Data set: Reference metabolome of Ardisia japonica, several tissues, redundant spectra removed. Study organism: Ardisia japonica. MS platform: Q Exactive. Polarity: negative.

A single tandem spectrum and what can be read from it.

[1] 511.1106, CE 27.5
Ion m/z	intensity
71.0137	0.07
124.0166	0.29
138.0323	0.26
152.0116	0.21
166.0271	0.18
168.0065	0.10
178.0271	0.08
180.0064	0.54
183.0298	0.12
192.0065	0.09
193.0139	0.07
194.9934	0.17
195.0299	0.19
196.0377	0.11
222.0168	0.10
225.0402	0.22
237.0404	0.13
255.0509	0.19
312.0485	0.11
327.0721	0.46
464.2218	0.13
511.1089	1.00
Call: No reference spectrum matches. Candidate ion formulas, none certain: C22H23O14- 0.42. By mass alone: 71.0137 C3H3O2-.
